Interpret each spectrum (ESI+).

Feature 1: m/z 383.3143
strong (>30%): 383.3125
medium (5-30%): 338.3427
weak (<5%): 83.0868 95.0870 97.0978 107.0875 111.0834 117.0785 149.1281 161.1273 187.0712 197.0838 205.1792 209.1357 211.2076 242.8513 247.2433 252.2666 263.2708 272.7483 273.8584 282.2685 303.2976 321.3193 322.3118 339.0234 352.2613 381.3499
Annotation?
The ion is C21H44NaO4+. Another ion of the same compound would help confirm this. Retention time: 7.7 min.

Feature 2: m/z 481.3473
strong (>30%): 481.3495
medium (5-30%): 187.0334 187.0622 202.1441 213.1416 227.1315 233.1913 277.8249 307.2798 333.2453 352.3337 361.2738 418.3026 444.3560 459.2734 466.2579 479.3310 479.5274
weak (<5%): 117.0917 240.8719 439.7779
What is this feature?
Best ion formula, uncertain: C26H50NaO6+. Another ion of the same compound would help confirm this. Retention time: 7.7 min.

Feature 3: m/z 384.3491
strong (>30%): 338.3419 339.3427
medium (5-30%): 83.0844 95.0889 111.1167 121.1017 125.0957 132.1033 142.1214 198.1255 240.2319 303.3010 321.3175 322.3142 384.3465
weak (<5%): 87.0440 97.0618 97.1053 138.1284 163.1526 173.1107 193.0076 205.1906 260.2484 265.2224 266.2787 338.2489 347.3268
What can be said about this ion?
Best ion formula, uncertain: C23H46NO3+. Retention time: 7.7 min.
Annotated peaks: 384.3465 = C23H46NO3+ (precursor) | 338.3419 = C22H44NO+ loss of CH2O2 | 321.3175 = C22H41O+ loss of CH5NO2 | 240.2319 = C15H30NO+ loss of C8H16O2 | 132.1033 = C6H14NO2+ | 125.0957 = C8H13O+ | 121.1017 = C9H13+ | 111.1167 = C8H15+

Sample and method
Organism: Homo sapiens
Acquired on: maXis impact HD
Preparation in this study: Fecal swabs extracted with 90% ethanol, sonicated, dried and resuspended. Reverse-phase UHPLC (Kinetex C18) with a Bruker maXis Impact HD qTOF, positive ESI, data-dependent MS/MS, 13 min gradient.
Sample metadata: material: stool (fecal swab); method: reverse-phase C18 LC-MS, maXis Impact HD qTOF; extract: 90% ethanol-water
Data set: American Gut Phase 1 - Metabolomics
